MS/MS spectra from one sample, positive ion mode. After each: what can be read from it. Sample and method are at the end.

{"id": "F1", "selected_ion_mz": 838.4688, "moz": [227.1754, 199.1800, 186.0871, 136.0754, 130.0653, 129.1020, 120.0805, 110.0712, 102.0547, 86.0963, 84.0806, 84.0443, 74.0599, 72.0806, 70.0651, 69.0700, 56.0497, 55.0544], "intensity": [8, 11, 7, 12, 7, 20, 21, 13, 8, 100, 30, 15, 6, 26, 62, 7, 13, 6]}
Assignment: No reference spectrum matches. Formula: undetermined. By mass alone: 129.1020 C6H13N2O+, 120.0805 C8H10N+, 110.0712 C5H8N3+, 86.0963 C5H12N+, 84.0806 C5H10N+, 84.0443 C4H6NO+, 72.0806 C4H10N+, 70.0651 C4H8N+. Often a marker: 120.0805 (phenylalanine immonium), 86.0963 (leucine or isoleucine immonium), 84.0806 (lysine or pipecolate immonium); isomers are possible. Retention time: 310 s.

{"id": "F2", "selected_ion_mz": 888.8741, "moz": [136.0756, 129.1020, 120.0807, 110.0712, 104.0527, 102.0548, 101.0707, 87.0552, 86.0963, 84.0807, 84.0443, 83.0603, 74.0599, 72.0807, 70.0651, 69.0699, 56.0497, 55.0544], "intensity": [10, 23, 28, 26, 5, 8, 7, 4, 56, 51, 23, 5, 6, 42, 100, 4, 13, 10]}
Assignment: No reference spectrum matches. Formula: undetermined. By mass alone: 129.1020 C6H13N2O+, 120.0807 C8H10N+, 110.0712 C5H8N3+, 86.0963 C5H12N+, 84.0807 C5H10N+, 84.0443 C4H6NO+, 72.0807 C4H10N+, 70.0651 C4H8N+. Often a marker: 120.0807 (phenylalanine immonium), 110.0712 (histidine immonium), 86.0963 (leucine or isoleucine immonium); isomers are possible. Retention time: 311 s.

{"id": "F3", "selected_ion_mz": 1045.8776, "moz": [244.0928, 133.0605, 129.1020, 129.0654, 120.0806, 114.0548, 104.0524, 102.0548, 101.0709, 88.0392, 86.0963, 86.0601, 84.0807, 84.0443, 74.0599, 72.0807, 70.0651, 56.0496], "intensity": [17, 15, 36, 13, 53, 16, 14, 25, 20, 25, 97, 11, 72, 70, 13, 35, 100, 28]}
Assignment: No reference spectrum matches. Formula: undetermined. By mass alone: 129.1020 C6H13N2O+, 120.0806 C8H10N+, 86.0963 C5H12N+, 84.0807 C5H10N+, 84.0443 C4H6NO+, 72.0807 C4H10N+, 70.0651 C4H8N+, 56.0496 C3H6N+. Often a marker: 120.0806 (phenylalanine immonium), 86.0963 (leucine or isoleucine immonium), 84.0807 (lysine or pipecolate immonium); isomers are possible. Retention time: 312 s.

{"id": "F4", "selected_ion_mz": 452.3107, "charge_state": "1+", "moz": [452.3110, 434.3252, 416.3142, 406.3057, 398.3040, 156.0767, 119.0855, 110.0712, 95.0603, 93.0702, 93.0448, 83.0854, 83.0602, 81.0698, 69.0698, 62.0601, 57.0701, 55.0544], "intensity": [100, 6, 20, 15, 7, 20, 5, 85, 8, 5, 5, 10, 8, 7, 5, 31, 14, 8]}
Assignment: Fragments: 156.0767 C6H10N3O2+, 110.0712 C5H8N3+, 62.0601 C2H8NO+. Ion C24H42N3O5+, likely [M+H]+ of C24H41N3O5; structure open. Likely class: Carboxylic acids and derivatives. Retention time: 313 s.
Possible structures for C24H41N3O5 [M+H]+ (probability): O=C(O)CCCCCCCCCCCCCCCCC(=O)NC(Cc1cnc[nH]1)C(=O)O (in silico) (0.09); O=C(CCCCCCCC1OC1CCCCCCCCO)NC(Cc1cnc[nH]1)C(=O)O (in silico) (0.05); something else (0.86)

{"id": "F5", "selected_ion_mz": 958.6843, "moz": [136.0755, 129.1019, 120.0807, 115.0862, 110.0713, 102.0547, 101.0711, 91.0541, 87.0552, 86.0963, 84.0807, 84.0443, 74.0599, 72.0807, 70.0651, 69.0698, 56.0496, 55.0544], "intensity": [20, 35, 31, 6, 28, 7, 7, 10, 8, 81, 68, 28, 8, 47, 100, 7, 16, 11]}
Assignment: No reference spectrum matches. Formula: undetermined. By mass alone: 129.1019 C6H13N2O+, 120.0807 C8H10N+, 110.0713 C5H8N3+, 86.0963 C5H12N+, 84.0807 C5H10N+, 84.0443 C4H6NO+, 72.0807 C4H10N+, 70.0651 C4H8N+. Often a marker: 120.0807 (phenylalanine immonium), 110.0713 (histidine immonium), 86.0963 (leucine or isoleucine immonium); isomers are possible. Retention time: 310 s.

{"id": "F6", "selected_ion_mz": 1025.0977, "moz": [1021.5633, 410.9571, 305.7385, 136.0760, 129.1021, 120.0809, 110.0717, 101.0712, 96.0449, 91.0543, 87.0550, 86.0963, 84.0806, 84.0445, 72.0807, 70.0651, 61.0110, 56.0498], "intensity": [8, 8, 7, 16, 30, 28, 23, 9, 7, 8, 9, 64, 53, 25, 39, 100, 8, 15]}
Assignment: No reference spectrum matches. Formula: undetermined. By mass alone: 136.0760 C8H10NO+, 129.1021 C6H13N2O+, 120.0809 C8H10N+, 86.0963 C5H12N+, 84.0806 C5H10N+, 84.0445 C4H6NO+, 72.0807 C4H10N+, 70.0651 C4H8N+. Often a marker: 136.0760 (tyrosine immonium), 120.0809 (phenylalanine immonium), 86.0963 (leucine or isoleucine immonium); isomers are possible. Retention time: 311 s.

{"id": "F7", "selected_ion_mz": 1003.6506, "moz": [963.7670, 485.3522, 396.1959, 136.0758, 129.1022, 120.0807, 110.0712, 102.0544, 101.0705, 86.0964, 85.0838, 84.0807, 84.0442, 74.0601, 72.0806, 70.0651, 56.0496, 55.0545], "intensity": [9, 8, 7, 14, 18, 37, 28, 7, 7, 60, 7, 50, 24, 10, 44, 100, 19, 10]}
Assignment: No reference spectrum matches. Formula: undetermined. By mass alone: 120.0807 C8H10N+, 110.0712 C5H8N3+, 86.0964 C5H12N+, 84.0807 C5H10N+, 84.0442 C4H6NO+, 72.0806 C4H10N+, 70.0651 C4H8N+, 56.0496 C3H6N+. Often a marker: 120.0807 (phenylalanine immonium), 110.0712 (histidine immonium), 86.0964 (leucine or isoleucine immonium); isomers are possible. Retention time: 311 s.

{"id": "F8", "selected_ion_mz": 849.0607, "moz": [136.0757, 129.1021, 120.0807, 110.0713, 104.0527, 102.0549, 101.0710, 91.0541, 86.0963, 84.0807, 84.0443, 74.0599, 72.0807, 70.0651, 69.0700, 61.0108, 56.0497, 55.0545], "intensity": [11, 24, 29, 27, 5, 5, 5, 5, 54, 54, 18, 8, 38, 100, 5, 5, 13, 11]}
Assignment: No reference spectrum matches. Formula: undetermined. By mass alone: 129.1021 C6H13N2O+, 120.0807 C8H10N+, 110.0713 C5H8N3+, 86.0963 C5H12N+, 84.0807 C5H10N+, 84.0443 C4H6NO+, 72.0807 C4H10N+, 70.0651 C4H8N+. Often a marker: 120.0807 (phenylalanine immonium), 110.0713 (histidine immonium), 86.0963 (leucine or isoleucine immonium); isomers are possible. Retention time: 314 s.

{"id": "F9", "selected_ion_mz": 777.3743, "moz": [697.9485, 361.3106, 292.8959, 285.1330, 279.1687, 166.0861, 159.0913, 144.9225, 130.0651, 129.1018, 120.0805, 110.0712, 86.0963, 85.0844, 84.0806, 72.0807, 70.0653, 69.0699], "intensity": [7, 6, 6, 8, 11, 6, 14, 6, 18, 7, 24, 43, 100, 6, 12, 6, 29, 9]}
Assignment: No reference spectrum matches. Formula: undetermined. By mass alone: 159.0913 C10H11N2+, 130.0651 C9H8N+, 120.0805 C8H10N+, 110.0712 C5H8N3+, 86.0963 C5H12N+, 84.0806 C5H10N+, 70.0653 C4H8N+, 69.0699 C5H9+. Often a marker: 130.0651 (indole methylene), 120.0805 (phenylalanine immonium), 110.0712 (histidine immonium); isomers are possible. Retention time: 314 s.

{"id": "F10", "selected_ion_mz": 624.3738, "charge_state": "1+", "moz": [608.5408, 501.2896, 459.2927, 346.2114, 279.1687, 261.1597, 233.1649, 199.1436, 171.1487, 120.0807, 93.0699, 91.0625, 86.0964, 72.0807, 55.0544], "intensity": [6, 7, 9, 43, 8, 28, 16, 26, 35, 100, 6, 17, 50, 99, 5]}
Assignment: Peaks explained: 346.2114 C19H28N3O3+, 120.0807 C8H10N+, 86.0964 C5H12N+, 72.0807 C4H10N+. Ion C34H50N5O6+, likely [M+H]+ of C34H49N5O6; structure open. Likely class: Carboxylic acids and derivatives. Retention time: 306 s.
Possible structures for C34H49N5O6 [M+H]+ (probability): CCC(C)C(NC(=O)C(Cc1ccccc1)NC(=O)C(NC(=O)C(N)C(C)C)C(C)C)C(=O)NC(Cc1ccccc1)C(=O)O (in silico) (0.18); something else (0.82)

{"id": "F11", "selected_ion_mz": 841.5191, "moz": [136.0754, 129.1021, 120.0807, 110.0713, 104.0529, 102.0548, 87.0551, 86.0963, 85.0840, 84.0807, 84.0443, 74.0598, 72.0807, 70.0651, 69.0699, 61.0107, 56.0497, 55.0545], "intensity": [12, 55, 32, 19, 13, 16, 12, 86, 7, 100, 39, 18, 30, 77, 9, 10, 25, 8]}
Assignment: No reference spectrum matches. Formula: undetermined. By mass alone: 129.1021 C6H13N2O+, 120.0807 C8H10N+, 86.0963 C5H12N+, 84.0807 C5H10N+, 84.0443 C4H6NO+, 72.0807 C4H10N+, 70.0651 C4H8N+, 56.0497 C3H6N+. Often a marker: 120.0807 (phenylalanine immonium), 86.0963 (leucine or isoleucine immonium), 84.0807 (lysine or pipecolate immonium); isomers are possible. Retention time: 311 s.

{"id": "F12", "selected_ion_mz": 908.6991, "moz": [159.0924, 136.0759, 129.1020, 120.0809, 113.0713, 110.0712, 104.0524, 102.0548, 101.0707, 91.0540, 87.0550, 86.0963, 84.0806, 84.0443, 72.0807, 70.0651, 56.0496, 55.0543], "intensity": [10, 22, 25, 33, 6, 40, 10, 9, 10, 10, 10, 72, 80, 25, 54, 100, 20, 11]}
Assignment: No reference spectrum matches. Formula: undetermined. By mass alone: 129.1020 C6H13N2O+, 120.0809 C8H10N+, 110.0712 C5H8N3+, 86.0963 C5H12N+, 84.0806 C5H10N+, 84.0443 C4H6NO+, 72.0807 C4H10N+, 70.0651 C4H8N+. Often a marker: 120.0809 (phenylalanine immonium), 110.0712 (histidine immonium), 86.0963 (leucine or isoleucine immonium); isomers are possible. Retention time: 314 s.

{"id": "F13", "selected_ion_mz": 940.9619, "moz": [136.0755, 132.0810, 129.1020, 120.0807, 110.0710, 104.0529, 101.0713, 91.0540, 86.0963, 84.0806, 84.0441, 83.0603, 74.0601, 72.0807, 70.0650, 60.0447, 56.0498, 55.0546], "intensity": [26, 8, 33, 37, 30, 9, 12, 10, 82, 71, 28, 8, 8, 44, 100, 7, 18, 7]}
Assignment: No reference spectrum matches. Formula: undetermined. By mass alone: 129.1020 C6H13N2O+, 120.0807 C8H10N+, 110.0710 C5H8N3+, 86.0963 C5H12N+, 84.0806 C5H10N+, 84.0441 C4H6NO+, 72.0807 C4H10N+, 70.0650 C4H8N+. Often a marker: 120.0807 (phenylalanine immonium), 110.0710 (histidine immonium), 86.0963 (leucine or isoleucine immonium); isomers are possible. Retention time: 308 s.

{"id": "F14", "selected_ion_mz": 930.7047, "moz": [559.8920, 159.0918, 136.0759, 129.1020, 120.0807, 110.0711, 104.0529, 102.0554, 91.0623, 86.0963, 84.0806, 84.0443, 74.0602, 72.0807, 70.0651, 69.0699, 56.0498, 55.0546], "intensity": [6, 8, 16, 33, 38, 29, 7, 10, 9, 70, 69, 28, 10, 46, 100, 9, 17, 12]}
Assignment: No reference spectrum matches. Formula: undetermined. By mass alone: 129.1020 C6H13N2O+, 120.0807 C8H10N+, 110.0711 C5H8N3+, 86.0963 C5H12N+, 84.0806 C5H10N+, 84.0443 C4H6NO+, 72.0807 C4H10N+, 70.0651 C4H8N+. Often a marker: 120.0807 (phenylalanine immonium), 110.0711 (histidine immonium), 86.0963 (leucine or isoleucine immonium); isomers are possible. Retention time: 311 s.

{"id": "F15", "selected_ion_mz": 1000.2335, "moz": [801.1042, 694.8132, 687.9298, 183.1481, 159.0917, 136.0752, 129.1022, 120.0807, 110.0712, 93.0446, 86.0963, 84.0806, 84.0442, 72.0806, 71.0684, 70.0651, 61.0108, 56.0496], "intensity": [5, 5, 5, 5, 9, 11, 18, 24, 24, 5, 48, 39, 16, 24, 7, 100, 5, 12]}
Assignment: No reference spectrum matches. Formula: undetermined. By mass alone: 129.1022 C6H13N2O+, 120.0807 C8H10N+, 110.0712 C5H8N3+, 86.0963 C5H12N+, 84.0806 C5H10N+, 84.0442 C4H6NO+, 72.0806 C4H10N+, 70.0651 C4H8N+. Often a marker: 120.0807 (phenylalanine immonium), 110.0712 (histidine immonium), 86.0963 (leucine or isoleucine immonium); isomers are possible. Retention time: 308 s.

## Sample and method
Source: Mus musculus
Acquired on: Q Exactive
Study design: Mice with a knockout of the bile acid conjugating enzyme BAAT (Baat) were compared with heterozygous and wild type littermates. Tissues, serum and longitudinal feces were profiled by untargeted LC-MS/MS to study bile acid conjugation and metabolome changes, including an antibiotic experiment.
Extract: 70% methanol
Material: cecum
Study: BAAT knockout mouse metabolome
